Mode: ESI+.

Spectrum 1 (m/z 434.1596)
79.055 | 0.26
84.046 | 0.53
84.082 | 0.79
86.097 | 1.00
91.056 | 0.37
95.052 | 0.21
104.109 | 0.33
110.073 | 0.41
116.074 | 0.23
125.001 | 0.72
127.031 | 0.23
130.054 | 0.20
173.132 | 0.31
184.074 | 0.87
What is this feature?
By mass alone: 104.109 C5H14NO+, 91.056 C7H7+, 86.097 C5H12N+, 84.082 C5H10N+, 84.046 C4H6NO+, 79.055 C6H7+. Commonly read as 104.109 (choline), 91.056 (benzyl or tropylium), 84.082 (lysine or pipecolate immonium), though other structures fit. Formula: undetermined. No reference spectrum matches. RT 133 s.

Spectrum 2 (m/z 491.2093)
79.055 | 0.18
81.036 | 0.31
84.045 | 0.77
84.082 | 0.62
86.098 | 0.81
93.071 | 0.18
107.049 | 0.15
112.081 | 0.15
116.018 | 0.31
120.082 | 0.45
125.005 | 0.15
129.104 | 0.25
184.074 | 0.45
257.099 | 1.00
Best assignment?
By mass alone: 120.082 C8H10N+, 93.071 C7H9+, 86.098 C5H12N+, 84.082 C5H10N+, 84.045 C4H6NO+, 79.055 C6H7+. Commonly read as 120.082 (phenylalanine immonium), 84.082 (lysine or pipecolate immonium), 84.045 (glutamate or glutamine fragment), though other structures fit. Formula: undetermined. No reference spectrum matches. RT 138 s.

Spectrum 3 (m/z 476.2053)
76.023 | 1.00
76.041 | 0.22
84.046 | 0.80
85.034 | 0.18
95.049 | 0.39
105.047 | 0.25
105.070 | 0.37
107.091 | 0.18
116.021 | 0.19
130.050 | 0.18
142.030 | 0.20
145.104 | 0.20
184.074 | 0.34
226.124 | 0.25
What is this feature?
By mass alone: 145.104 C11H13+, 84.046 C4H6NO+, 76.041 C2H6NO2+. Commonly read as 84.046 (glutamate or glutamine fragment), though other structures fit. Formula: undetermined. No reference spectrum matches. RT 148 s.

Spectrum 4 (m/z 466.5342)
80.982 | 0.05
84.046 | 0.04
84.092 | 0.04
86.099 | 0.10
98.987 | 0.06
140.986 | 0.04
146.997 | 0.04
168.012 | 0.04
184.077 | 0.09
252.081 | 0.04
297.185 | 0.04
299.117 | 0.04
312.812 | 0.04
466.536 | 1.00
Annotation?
By mass alone: 84.046 C4H6NO+. Commonly read as 84.046 (glutamate or glutamine fragment), though other structures fit. Formula: undetermined. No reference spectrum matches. RT 286 s.

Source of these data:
Source: Mus musculus
Mass spectrometer: maXis
Study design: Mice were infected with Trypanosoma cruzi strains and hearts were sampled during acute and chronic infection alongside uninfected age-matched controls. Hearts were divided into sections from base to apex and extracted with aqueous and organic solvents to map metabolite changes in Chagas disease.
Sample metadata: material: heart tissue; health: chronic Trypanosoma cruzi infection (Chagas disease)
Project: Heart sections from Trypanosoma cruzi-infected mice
